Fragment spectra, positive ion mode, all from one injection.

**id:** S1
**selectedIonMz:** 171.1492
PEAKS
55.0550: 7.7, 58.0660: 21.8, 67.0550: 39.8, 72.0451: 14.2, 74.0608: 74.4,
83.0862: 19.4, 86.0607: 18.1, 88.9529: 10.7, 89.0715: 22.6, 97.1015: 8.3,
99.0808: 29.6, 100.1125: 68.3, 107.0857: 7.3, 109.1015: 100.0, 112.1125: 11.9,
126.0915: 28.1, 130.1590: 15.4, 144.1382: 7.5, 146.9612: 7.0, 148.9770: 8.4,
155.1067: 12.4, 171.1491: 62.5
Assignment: Likely formula C9H18N2O ([M+H]+, ion C9H19N2O+). (p = 0.85). Eluted at 1202 s.
Peak assignments: 55.0550 C4H7+; 58.0660 C3H8N+; 67.0550 C5H7+; 72.0451 C3H6NO+ loss of C6H13N; 74.0608 C3H8NO+ loss of C6H11N; 83.0862 C6H11+ loss of C3H8N2O; 86.0607 C4H8NO+ loss of C5H11N; 89.0715 C3H9N2O+ loss of C6H10; 97.1015 C7H13+ loss of C2H6N2O; 99.0808 C6H11O+ loss of C3H8N2; 100.1125 C6H14N+ loss of C3H5NO; 107.0857 C8H11+ loss of CH8N2O; 109.1015 C8H13+ loss of CH6N2O; 112.1125 C7H14N+ loss of C2H5NO; 126.0915 C7H12NO+ loss of C2H7N; 144.1382 C8H18NO+ loss of HCN; 171.1491 precursor

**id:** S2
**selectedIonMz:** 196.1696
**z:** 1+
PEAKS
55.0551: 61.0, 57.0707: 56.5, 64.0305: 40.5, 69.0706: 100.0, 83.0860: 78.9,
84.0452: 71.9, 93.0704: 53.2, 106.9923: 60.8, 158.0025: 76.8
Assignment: Ion formula probably C12H22NO+. (p = 0.89). Eluted at 1205 s.
Peak assignments: 55.0551 C4H7+; 57.0707 C4H9+; 64.0305 C5H4+•; 69.0706 C5H9+; 83.0860 C6H11+; 84.0452 C4H6NO+; 93.0704 C7H9+
Possible structures for C12H21NO [M+H]+ (probability): undecanoyl cyanide, CCCCCCCCCCC(=O)C#N 0.30; other 0.70

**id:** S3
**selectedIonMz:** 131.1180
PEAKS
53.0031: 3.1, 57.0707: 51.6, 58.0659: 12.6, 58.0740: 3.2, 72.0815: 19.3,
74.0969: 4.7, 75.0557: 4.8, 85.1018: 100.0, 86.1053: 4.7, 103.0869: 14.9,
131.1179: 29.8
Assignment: Likely formula C6H14N2O ([M+H]+, ion C6H15N2O+). Eluted at 1199 s.

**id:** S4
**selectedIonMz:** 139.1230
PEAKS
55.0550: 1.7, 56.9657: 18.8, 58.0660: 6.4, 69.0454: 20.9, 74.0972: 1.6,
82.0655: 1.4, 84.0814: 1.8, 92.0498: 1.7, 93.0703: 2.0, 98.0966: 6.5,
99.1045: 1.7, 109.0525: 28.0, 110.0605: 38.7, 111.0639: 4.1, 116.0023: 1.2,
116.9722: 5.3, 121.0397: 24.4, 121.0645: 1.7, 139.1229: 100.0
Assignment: Ion formula probably C8H15N2+. The call may need more than this one scan. Eluted at 1207 s.

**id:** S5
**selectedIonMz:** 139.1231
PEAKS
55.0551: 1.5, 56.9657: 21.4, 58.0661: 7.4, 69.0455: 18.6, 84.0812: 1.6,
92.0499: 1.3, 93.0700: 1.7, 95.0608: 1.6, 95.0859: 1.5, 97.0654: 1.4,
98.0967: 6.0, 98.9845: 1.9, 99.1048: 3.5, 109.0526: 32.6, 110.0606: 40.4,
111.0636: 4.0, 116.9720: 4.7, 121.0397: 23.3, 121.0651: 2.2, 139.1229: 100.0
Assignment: Ion formula probably C8H15N2+. The call may need more than this one scan. Eluted at 1186 s.

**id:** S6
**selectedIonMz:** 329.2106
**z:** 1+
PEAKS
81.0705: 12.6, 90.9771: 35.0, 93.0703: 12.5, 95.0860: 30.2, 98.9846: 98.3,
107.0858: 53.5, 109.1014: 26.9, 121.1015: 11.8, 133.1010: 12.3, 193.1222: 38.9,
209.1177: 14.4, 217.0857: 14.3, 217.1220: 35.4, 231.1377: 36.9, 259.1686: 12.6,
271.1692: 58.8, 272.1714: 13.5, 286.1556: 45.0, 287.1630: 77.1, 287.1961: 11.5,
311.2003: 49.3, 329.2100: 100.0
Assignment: Likely formula C21H28O3 ([M+H]+, ion C21H29O3+). Likely class: Benzopyrans. (p = 0.83). Eluted at 1204 s.
Peak assignments: 81.0705 C6H9+; 93.0703 C7H9+; 95.0860 C7H11+; 107.0858 C8H11+; 109.1014 C8H13+; 121.1015 C9H13+; 133.1010 C10H13+; 193.1222 C12H17O2+; 209.1177 C12H17O3+; 217.0857 C13H13O3+; 217.1220 C14H17O2+; 231.1377 C15H19O2+ loss of C6H10O; 259.1686 C17H23O2+ loss of C4H6O; 271.1692 C18H23O2+ loss of C3H6O; 286.1556 C18H22O3+•; 311.2003 C21H27O2+ loss of H2O; 329.2100 precursor
Possible structures for C21H28O3 [M+H]+ (probability): CCCCCc1cc(O)c2c(c1)OC(C)(C)C1=C2C(=O)C(C)CC1 0.08; CCCCCc1cc(O)c2c(c1)OC(C)(C)C1=C2CC(C)CC1=O 0.08; other 0.84

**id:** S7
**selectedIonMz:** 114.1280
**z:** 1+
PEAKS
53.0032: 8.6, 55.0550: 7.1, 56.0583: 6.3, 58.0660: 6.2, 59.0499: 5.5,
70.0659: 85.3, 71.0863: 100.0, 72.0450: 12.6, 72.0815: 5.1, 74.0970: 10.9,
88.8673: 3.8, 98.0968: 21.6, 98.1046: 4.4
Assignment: Ion formula probably C7H16N+. (p = 0.67). Eluted at 1207 s.
Peak assignments: 55.0550 C4H7+ loss of C3H9N; 58.0660 C3H8N+ loss of C4H8; 70.0659 C4H8N+ loss of C3H8; 71.0863 C5H11+ loss of C2H5N; 72.0815 C4H10N+ loss of C3H6; 74.0970 C4H12N+ loss of C3H4; 98.0968 C6H12N+ loss of CH4

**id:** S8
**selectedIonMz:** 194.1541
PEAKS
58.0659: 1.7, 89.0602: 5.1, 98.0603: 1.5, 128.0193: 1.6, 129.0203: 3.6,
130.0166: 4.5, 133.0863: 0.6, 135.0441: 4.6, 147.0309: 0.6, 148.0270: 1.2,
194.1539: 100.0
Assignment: Ion formula probably C12H20NO+. The call may need more than this one scan. Eluted at 1202 s.

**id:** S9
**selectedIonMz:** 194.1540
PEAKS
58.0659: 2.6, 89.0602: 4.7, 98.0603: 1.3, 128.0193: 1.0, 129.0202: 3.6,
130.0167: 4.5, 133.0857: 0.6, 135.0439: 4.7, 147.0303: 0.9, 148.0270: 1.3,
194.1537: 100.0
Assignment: Ion formula probably C12H20NO+. The call may need more than this one scan. Eluted at 1193 s.

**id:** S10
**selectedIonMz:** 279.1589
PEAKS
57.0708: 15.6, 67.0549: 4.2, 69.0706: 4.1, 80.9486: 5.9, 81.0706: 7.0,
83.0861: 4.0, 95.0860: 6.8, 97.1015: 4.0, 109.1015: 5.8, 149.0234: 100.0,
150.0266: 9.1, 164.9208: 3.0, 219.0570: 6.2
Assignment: Likely formula C16H22O4 ([M+H]+, ion C16H23O4+). Likely class: Benzene and substituted derivatives. (p = 0.97). Eluted at 1198 s.
Peak assignments: 57.0708 C4H9+; 67.0549 C5H7+; 69.0706 C5H9+; 81.0706 C6H9+; 95.0860 C7H11+; 97.1015 C7H13+; 109.1015 C8H13+; 149.0234 C8H5O3+
Possible structures for C16H22O4 [M+H]+ (probability): Dibutyl phthalate, CCCCOC(=O)c1ccccc1C(=O)OCCCC 0.30; Diisobutyl phthalate, CC(C)COC(=O)c1ccccc1C(=O)OCC(C)C 0.08; other 0.62

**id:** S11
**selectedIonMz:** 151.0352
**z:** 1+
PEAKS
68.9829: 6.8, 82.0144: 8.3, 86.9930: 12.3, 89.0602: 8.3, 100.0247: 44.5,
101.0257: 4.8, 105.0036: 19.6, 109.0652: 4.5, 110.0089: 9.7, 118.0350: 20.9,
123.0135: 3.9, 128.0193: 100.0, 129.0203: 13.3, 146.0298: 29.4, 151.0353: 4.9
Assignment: Probably not a sample metabolite as such: magnesium adduct ion, MgC5H7N2O2+. (p = 0.79). Eluted at 1190 s.

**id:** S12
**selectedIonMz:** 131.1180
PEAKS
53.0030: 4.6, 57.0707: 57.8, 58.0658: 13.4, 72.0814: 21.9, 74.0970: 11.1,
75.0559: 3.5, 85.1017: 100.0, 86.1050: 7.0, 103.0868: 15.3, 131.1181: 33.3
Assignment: Likely formula C6H14N2O ([M+H]+, ion C6H15N2O+). (p = 0.93). Eluted at 1189 s.
Peak assignments: 53.0030 C3HO+ loss of C3H14N2; 57.0707 C4H9+ loss of C2H6N2O; 58.0658 C3H8N+ loss of C3H7NO; 72.0814 C4H10N+ loss of C2H5NO; 74.0970 C4H12N+ loss of C2H3NO; 103.0868 C4H11N2O+ loss of C2H4; 131.1181 precursor
Possible structures for C6H14N2O [M+H]+ (probability): N-butyl-N-ethylnitrous amide, CCCCN(CC)N=O 0.31; other 0.69

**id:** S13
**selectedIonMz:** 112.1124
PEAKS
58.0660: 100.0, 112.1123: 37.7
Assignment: Ion formula probably C7H14N+. The call may need more than this one scan. (p = 0.67). Eluted at 1206 s.
Peak assignments: 58.0660 C3H8N+ loss of C4H6; 112.1123 precursor
Possible structures for C7H14N [M]+ (probability): 1,1-dimethyl-3,6-dihydro-2H-pyridin-1-ium, C[N+]1(C)CC=CCC1 0.26; other 0.74

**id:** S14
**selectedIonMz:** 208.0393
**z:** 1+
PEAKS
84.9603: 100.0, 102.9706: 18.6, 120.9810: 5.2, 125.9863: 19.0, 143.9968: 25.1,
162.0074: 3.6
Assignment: Probably not a sample metabolite as such: calcium adduct ion, CaC7H10N3O2+. (p = 0.80). Eluted at 1206 s.

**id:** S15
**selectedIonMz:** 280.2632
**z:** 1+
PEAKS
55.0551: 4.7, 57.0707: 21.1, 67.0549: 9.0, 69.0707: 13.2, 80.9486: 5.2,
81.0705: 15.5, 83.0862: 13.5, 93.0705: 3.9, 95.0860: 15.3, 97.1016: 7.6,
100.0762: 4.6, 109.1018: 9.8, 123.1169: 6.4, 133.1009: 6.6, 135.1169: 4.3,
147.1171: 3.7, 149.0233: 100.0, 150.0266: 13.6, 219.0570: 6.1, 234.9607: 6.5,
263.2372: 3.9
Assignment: Composition C18H34NO+; not identified further. Eluted at 1195 s.

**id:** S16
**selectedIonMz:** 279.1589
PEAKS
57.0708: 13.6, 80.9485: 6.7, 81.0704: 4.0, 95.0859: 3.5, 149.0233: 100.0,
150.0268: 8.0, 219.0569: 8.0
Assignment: Likely formula C16H22O4 ([M+H]+, ion C16H23O4+). Likely class: Benzene and substituted derivatives. (p = 0.98). Eluted at 1208 s.
Peak assignments: 57.0708 C4H9+; 149.0233 C8H5O3+
Possible structures for C16H22O4 [M+H]+ (probability): Dibutyl phthalate, CCCCOC(=O)c1ccccc1C(=O)OCCCC 0.30; Diisobutyl phthalate, CC(C)COC(=O)c1ccccc1C(=O)OCC(C)C 0.08; other 0.62

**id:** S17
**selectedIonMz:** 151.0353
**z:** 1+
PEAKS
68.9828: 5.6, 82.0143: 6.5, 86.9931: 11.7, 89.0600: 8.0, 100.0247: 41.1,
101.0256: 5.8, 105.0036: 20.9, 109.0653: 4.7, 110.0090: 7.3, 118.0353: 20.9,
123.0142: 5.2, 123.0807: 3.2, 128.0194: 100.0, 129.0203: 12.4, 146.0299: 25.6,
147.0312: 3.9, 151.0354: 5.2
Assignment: Probably not a sample metabolite as such: magnesium adduct ion, MgC5H7N2O2+. (p = 0.79). Eluted at 1200 s.

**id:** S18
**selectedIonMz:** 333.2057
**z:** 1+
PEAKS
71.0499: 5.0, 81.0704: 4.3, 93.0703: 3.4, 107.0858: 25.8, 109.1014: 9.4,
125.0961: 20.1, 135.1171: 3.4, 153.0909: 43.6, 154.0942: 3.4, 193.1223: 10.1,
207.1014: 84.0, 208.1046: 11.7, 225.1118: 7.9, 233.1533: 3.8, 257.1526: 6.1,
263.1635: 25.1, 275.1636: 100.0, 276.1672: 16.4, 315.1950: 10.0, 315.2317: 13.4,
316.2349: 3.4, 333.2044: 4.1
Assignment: [M+H]+ of C20H28O4; a weak lead is Cannabichromanon, CCCCCc1cc(O)c2c(c1)OC(C)(C)C(CCC(C)=O)C2=O or something close to it. Likely class: Benzopyrans. (p = 0.52). Eluted at 1195 s.
Peak assignments: 71.0499 C4H7O+; 81.0704 C6H9+; 107.0858 C8H11+; 109.1014 C8H13+; 125.0961 C8H13O+; 153.0909 C9H13O2+; 193.1223 C12H17O2+; 207.1014 C12H15O3+; 225.1118 C12H17O4+; 257.1526 C17H21O2+ loss of C3H8O2; 263.1635 C16H23O3+ loss of C4H6O; 275.1636 C17H23O3+ loss of C3H6O; 315.1950 C20H27O3+ loss of H2O; 333.2044 precursor
Possible structures for C20H28O4 [M+H]+ (probability): Cannabichromanon, CCCCCc1cc(O)c2c(c1)OC(C)(C)C(CCC(C)=O)C2=O 0.47; other 0.53

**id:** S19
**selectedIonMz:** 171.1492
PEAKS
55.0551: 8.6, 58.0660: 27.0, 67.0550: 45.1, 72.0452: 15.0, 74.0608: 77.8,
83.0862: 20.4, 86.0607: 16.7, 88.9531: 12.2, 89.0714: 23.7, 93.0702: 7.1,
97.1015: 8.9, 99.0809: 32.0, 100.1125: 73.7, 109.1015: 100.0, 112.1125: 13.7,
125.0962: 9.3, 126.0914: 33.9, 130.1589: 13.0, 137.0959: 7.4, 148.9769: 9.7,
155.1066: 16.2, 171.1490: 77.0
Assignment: Likely formula C9H18N2O ([M+H]+, ion C9H19N2O+). (p = 0.85). Eluted at 1192 s.
Peak assignments: 55.0551 C4H7+; 58.0660 C3H8N+; 67.0550 C5H7+; 72.0452 C3H6NO+ loss of C6H13N; 74.0608 C3H8NO+ loss of C6H11N; 83.0862 C6H11+ loss of C3H8N2O; 86.0607 C4H8NO+ loss of C5H11N; 89.0714 C3H9N2O+ loss of C6H10; 93.0702 C7H9+ loss of C2H10N2O; 97.1015 C7H13+ loss of C2H6N2O; 99.0809 C6H11O+ loss of C3H8N2; 100.1125 C6H14N+ loss of C3H5NO; 109.1015 C8H13+ loss of CH6N2O; 112.1125 C7H14N+ loss of C2H5NO; 125.0962 C8H13O+ loss of CH6N2; 126.0914 C7H12NO+ loss of C2H7N; 171.1490 precursor

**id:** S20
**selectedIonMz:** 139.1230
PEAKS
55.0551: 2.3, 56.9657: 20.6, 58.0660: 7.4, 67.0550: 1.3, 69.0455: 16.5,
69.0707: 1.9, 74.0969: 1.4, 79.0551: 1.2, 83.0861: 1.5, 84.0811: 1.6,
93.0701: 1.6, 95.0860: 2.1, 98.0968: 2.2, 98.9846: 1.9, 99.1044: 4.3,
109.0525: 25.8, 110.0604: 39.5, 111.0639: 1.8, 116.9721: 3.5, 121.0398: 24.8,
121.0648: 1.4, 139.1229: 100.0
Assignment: Ion formula probably C8H15N2+. The call may need more than this one scan. Eluted at 1197 s.

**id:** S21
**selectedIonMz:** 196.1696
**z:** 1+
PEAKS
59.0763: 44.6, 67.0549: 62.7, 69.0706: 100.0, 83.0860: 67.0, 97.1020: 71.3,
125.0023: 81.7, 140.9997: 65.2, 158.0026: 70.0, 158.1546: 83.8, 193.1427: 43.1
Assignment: Ion formula probably C12H22NO+. (p = 0.69). Eluted at 1186 s.
Peak assignments: 67.0549 C5H7+; 69.0706 C5H9+; 83.0860 C6H11+; 97.1020 C7H13+ loss of C5H9NO; 158.1546 C9H20NO+ loss of C3H2

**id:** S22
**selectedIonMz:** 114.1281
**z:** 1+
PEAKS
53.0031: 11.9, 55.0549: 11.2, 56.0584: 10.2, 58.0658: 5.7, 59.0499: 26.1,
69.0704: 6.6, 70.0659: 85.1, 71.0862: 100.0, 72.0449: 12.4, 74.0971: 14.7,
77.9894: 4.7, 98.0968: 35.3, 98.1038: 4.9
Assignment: Ion formula probably C7H16N+. (p = 0.67). Eluted at 1188 s.
Peak assignments: 55.0549 C4H7+ loss of C3H9N; 58.0658 C3H8N+ loss of C4H8; 69.0704 C5H9+ loss of C2H7N; 70.0659 C4H8N+ loss of C3H8; 71.0862 C5H11+ loss of C2H5N; 74.0971 C4H12N+ loss of C3H4; 98.0968 C6H12N+ loss of CH4

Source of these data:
Species named by the depositors: Water
Method: in-house method, reversed-phase LC-HRMS
Material: drinking water passive sampler extract
Keywords: Network
